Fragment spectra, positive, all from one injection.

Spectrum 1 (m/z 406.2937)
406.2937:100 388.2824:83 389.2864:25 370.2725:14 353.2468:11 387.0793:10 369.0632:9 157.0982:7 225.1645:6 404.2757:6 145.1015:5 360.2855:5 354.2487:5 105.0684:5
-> Losses from the precursor: H2O to 388.2824, 2 H2O to 370.2725. Fragments with one fitting formula: 105.0684 C8H9+. Formula: undetermined. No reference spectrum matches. Retention time: 247 s.

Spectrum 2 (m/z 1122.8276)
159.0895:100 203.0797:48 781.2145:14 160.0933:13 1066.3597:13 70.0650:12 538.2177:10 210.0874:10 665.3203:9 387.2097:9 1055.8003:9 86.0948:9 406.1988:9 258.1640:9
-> Fragments with one fitting formula: 159.0895 C10H11N2+, 70.0650 C4H8N+. Commonly read as 159.0895 (tryptophan immonium), though other structures fit. Formula: undetermined. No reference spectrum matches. Retention time: 255 s.

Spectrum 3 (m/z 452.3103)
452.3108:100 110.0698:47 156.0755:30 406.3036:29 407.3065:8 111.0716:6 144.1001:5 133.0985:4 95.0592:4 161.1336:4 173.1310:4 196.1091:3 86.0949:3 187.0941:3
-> Losses from the precursor: CH2O2 to 406.3036. Fragments with one fitting formula: 173.1310 C13H17+, 110.0698 C5H8N3+, 95.0592 C5H7N2+, 86.0949 C5H12N+. Commonly read as 110.0698 (histidine immonium), though other structures fit. Candidate ion formulas, none certain: C24H42N3O5+ (73% of fragment height). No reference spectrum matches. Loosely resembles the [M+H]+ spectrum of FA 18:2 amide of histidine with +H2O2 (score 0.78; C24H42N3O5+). Retention time: 258 s.

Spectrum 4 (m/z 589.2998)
464.2173:100[C31H30NO3+] 465.2261:81[C31H31NO3+•] 466.2306:74 589.3016:28[precursor] 421.2337:24 348.2075:23 467.2355:22 299.1404:19[C22H19O+] 406.2113:13[C29H28NO+] 392.1978:13[C28H26NO+] 346.1927:10[C15H28N3O6+] 447.2134:8[C28H31O5+] 333.1846:7 349.2087:7
-> Ion C33H41N4O6+, likely [M+H]+ of C33H40N4O6; structure open. Likely class: Tetrapyrroles and derivatives. Retention time: 278 s.
Structure candidates for C33H40N4O6 [M+H]+, most likely first: CC=C1C(=CC2=NC(=Cc3[nH]c(CC4NC(=O)C(CC)=C4C)c(C)c3CCC(=O)O)C(CCC(=O)O)=C2C)NC(=O)C1C (in silico): 0.13; none of these: 0.87

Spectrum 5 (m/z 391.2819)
355.2619:100 159.1149:57[C12H15+] 147.1153:36[C11H15+] 161.1310:33[C12H17+] 337.2509:31 135.1150:29[C10H15+] 133.0989:26[C10H13+] 173.1303:26[C13H17+] 121.0993:19[C9H13+] 213.1629:18 145.0991:18[C11H13+] 199.1464:18[C15H19+] 356.2661:18 119.0838:16[C9H11+]
-> Ion C24H39O4+, likely [M+H]+ of C24H38O4; structure open. Retention time: 288 s.
Structure candidates, most likely first: CC(CCC(=O)O)C1CCC2C3CC(=O)C4CC(O)CCC4(C)C3CCC12C as [M+H]+: 0.16; 3beta,7beta-Dihydroxychol-5-en-24-oic Acid, CC(CCC(=O)O)C1CCC2C3C(O)C=C4CC(O)CCC4(C)C3CCC12C as [M+H]+: 0.06; Muricholic acid, CC(CCC(=O)O)C1CCC2C3C(O)C(O)C4CC(O)CCC4(C)C3CCC12C as [M+H-H2O]+: 0.04; 12alpha-hydroxy-3-oxo-5beta-cholan-24-oate, CC(CCC(=O)O)C1CCC2C3CCC4CC(=O)CCC4(C)C3CC(O)C12C as [M+H]+: 0.04; none of these: 0.70

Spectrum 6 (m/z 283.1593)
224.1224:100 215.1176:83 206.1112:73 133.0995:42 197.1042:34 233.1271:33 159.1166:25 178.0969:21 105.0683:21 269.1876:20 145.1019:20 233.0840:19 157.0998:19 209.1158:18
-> Formula: undetermined. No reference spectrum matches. Retention time: 290 s.

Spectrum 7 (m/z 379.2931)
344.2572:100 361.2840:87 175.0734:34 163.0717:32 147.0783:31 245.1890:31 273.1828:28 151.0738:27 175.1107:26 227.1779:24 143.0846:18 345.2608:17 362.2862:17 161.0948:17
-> Best ion formula, uncertain: C22H39N2O3+. Retention time: 291 s.

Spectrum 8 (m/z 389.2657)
355.2606:100 159.1147:57[C12H15+] 133.0991:33[C10H13+] 147.1152:25[C11H15+] 145.0986:24 337.2507:21 161.1300:21[C12H17+] 135.1142:20 353.2472:19 121.0999:18[C9H13+] 199.1457:18[C15H19+] 173.1302:18[C13H17+] 131.0845:16[C10H11+] 373.2727:15
-> The ion is C24H37O4+. Likely class: Steroids and steroid derivatives. Retention time: 295 s.

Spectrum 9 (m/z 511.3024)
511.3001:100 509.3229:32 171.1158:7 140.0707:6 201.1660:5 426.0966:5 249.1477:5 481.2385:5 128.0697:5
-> Best ion formula, uncertain: C29H44NaO6+. A better scan would help confirm this. Retention time: 311 s.

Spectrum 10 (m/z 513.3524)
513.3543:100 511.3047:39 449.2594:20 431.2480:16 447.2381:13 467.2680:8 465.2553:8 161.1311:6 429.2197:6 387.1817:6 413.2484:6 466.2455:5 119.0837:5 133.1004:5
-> Fragments with one fitting formula: 161.1311 C12H17+, 133.1004 C10H13+, 119.0837 C9H11+. Formula: undetermined. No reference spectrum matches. Retention time: 321 s.

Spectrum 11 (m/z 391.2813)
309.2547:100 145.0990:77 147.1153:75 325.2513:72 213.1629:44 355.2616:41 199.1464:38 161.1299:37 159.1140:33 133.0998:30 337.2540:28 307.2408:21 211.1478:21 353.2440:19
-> The ion is C24H39O4+. A better scan would help confirm this. Retention time: 343 s.

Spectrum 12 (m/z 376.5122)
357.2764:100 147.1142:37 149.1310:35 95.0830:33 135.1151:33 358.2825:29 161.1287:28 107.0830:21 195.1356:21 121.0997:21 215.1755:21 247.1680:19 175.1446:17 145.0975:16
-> Fragments with one fitting formula: 149.1310 C11H17+, 135.1151 C10H15+, 121.0997 C9H13+. Formula: undetermined. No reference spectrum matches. Retention time: 357 s.

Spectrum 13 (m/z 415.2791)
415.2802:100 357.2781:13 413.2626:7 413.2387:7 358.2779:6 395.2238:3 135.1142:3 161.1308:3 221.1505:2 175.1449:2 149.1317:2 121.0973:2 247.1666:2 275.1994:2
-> Fragments with one fitting formula: 161.1308 C12H17+. Formula: undetermined. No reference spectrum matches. Retention time: 358 s.

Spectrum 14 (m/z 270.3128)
270.3133:100[precursor] 186.2200:36[C12H28N+ (C6H12 lost)] 187.2232:5 184.2017:2 102.1249:2 114.1239:2 85.0999:1 114.9186:1 100.1094:1 131.0000:1
-> The ion is C18H40N+. Likely class: Organonitrogen compounds. A better scan would help confirm this. Retention time: 366 s.

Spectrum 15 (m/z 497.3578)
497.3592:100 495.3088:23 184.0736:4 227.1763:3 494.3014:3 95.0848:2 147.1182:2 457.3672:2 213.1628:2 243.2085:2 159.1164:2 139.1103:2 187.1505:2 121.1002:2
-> Fragments with one fitting formula: 139.1103 C9H15O+, 121.1002 C9H13+, 95.0848 C7H11+. Formula: undetermined. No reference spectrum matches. Retention time: 384 s.

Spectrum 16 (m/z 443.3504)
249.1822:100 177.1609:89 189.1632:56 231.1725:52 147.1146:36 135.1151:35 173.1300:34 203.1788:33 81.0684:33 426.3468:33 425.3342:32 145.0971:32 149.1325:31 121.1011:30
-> The ion is C29H47O3+. A better scan would help confirm this. Retention time: 392 s.

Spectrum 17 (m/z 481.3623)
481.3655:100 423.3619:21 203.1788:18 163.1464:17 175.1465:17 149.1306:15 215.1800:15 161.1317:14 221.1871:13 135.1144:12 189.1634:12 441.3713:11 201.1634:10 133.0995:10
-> Fragments with one fitting formula: 163.1464 C12H19+, 149.1306 C11H17+, 133.0995 C10H13+. Formula: undetermined. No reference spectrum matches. Retention time: 437 s.

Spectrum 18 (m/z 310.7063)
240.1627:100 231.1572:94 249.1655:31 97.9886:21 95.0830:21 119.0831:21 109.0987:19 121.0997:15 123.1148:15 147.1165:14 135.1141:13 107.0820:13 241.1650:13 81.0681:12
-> Formula: undetermined. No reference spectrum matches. Retention time: 437 s.

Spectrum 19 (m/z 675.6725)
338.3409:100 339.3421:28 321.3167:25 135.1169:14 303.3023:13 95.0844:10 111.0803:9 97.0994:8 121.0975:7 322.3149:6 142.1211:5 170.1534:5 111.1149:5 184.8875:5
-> The ion is C44H87N2O2+. A better scan would help confirm this. Retention time: 553 s.

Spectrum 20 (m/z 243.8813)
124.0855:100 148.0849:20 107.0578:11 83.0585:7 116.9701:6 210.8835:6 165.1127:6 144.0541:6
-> Formula: undetermined. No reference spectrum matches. Retention time: 558 s.

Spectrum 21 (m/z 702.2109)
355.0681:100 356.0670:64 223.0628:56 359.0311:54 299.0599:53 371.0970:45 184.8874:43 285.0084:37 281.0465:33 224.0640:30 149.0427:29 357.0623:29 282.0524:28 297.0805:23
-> Reads as siloxane background ion. Retention time: 571 s.

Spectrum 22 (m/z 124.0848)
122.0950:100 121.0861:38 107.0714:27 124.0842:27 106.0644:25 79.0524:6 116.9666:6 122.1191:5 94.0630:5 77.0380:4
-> Formula: undetermined. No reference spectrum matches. Retention time: 578 s.

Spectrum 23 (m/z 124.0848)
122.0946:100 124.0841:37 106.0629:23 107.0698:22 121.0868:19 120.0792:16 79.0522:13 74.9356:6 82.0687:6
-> Formula: undetermined. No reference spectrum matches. Retention time: 609 s.

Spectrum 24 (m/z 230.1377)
148.0852:100[C8H10N3+ (C4H6N2 lost)] 230.1374:64[precursor] 107.0575:11 149.0880:9 131.0566:5 118.9647:5 121.9714:5 128.9580:5 150.0638:4
-> Best ion formula, uncertain: C12H16N5+. Retention time: 620 s.

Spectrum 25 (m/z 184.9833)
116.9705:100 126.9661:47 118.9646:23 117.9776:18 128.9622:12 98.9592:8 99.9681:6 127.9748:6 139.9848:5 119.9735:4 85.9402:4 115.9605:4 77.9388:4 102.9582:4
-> Reads as inorganic or metal-containing ion. Retention time: 639 s.

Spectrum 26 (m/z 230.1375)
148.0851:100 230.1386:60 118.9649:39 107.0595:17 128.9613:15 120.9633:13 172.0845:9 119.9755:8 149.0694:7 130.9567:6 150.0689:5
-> Fragments with one fitting formula: 172.0845 C10H10N3+, 148.0851 C8H10N3+, 107.0595 C6H7N2+. Formula: undetermined. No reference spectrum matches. Retention time: 652 s.

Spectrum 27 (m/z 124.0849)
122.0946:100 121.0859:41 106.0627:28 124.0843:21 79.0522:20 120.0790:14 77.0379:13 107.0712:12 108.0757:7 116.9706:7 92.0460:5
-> Fragments with one fitting formula: 77.0379 C6H5+. Formula: undetermined. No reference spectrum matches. Retention time: 673 s.

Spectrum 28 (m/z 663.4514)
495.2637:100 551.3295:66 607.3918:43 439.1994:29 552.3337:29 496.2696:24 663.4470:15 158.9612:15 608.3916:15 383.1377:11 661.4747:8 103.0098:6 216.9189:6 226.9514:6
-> Best ion formula, uncertain: C42H64O4P+. A better scan would help confirm this. Retention time: 677 s.

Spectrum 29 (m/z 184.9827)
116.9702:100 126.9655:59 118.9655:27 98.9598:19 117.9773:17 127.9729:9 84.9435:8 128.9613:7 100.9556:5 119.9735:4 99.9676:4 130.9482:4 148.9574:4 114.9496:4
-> Reads as inorganic or metal-containing ion. Retention time: 681 s.

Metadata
Organism or sample type: Mus musculus
Mass spectrometer: maXis
Treatment: activating DREADD virus with C21
Genotype: TH-Cre
Time: before C21
Material: feces
